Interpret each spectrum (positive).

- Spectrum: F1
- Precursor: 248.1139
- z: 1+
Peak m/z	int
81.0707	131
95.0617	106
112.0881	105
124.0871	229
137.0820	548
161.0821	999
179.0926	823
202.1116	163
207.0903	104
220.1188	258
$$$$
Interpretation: Neutral losses: CO to 220.1188. Candidate ion formulas, none certain: C11H14N5O2+ (score 0.89, explains 62%). Top candidate: [M+H]+ of C11H13N5O2. Assuming C11H14N5O2+: peaks explained: 179.0926 C8H11N4O+, 161.0821 C8H9N4+, 137.0820 C6H9N4+, 124.0871 C6H10N3+, 112.0881 C5H10N3+, 81.0707 C6H9+. It comes off at 6.7 min.

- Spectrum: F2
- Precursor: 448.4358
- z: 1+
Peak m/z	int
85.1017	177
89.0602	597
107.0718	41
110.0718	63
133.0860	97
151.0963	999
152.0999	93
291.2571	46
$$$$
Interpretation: C26H58NO4+; most likely C26H54O4 as [M+NH4]+. No structure assigned. Confidence 0.90. It comes off at 6.8 min.
Ranked candidates for C26H54O4 [M+NH4]+: 2-[2-(2-icosoxyethoxy)ethoxy]ethanol, CCCCCCCCCCCCCCCCCCCCOCCOCCOCCO, p=0.30 | 1-[2-[2-(2-decoxyethoxy)ethoxy]ethoxy]decane, CCCCCCCCCCOCCOCCOCCOCCCCCCCCCC, p=0.30 | CC(C)CCCC(C)CCCC(C)CCCC(C)CCOCCOCCOCCO, p=0.05 | CC(C)CCCC(C)CCOCCOCCOCCOCCC(C)CCCC(C)C, p=0.04 | other, p=0.31
Fragment ions: 151.0963 C6H15O4+ | 85.1017 C6H13+

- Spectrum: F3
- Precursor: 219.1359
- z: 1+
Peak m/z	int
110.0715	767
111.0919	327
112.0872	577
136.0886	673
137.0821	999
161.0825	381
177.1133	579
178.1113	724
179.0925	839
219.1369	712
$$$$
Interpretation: Ion formula probably C10H15N6+. This ion alone may not settle the call. It comes off at 6.8 min.

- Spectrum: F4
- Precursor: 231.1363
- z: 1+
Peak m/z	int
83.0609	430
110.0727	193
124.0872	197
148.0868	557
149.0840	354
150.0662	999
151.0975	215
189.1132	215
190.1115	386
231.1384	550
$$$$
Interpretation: Low-mass fragments fit 148.0868 C8H10N3+, 124.0872 C6H10N3+, 83.0609 C4H7N2+. It comes off at 6.9 min.

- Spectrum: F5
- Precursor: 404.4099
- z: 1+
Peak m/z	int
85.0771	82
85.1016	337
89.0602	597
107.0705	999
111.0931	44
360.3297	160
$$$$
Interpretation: C24H54NO3+; most likely C24H50O3 as [M+NH4]+. No structure assigned. Confidence 0.82. It comes off at 6.9 min.
Ranked candidates for C24H50O3 [M+NH4]+: 2-(2-icosoxyethoxy)ethanol, CCCCCCCCCCCCCCCCCCCCOCCOCCO, p=0.43 | 1-[2-(2-decoxyethoxy)ethoxy]decane, CCCCCCCCCCOCCOCCOCCCCCCCCCC, p=0.10 | CC(C)CCCC(C)CCOCCOCCOCCC(C)CCCC(C)C, p=0.03 | other, p=0.44
Fragment ions: 107.0705 C4H11O3+ | 85.1016 C6H13+

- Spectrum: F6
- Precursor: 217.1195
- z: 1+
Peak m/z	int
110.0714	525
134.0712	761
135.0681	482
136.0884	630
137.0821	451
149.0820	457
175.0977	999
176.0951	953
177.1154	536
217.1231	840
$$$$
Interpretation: Low-mass fragments fit 134.0712 C7H8N3+, 110.0714 C5H8N3+. It comes off at 6.9 min.

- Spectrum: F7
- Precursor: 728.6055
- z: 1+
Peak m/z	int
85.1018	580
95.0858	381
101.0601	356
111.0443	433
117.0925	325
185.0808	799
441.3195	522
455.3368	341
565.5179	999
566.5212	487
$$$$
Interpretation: Ion formula C42H82NO8+; adduct and structure open. Class: Glycerolipids. Confidence 1.00. It comes off at 7.0 min.
Fragment ions: 455.3368 C26H47O6+ | 185.0808 C9H13O4+ | 111.0443 C6H7O2+ | 101.0601 C5H9O2+ | 95.0858 C7H11+ | 85.1018 C6H13+

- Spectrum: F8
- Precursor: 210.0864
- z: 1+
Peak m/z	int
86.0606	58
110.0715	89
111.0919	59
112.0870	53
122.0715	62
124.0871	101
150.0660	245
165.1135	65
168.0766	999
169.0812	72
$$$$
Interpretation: Ion formula probably C9H12N3O3+. Confidence 0.85. It comes off at 7.0 min.
Fragment ions: 168.0766 C7H10N3O2+ | 150.0660 C7H8N3O+ | 124.0871 C6H10N3+ | 122.0715 C6H8N3+ | 112.0870 C5H10N3+ | 111.0919 C6H11N2+ | 110.0715 C5H8N3+ | 86.0606 C4H8NO+

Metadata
Instrument: Q Exactive
Run type: blank
Data set: MS Human Habitat Group 4
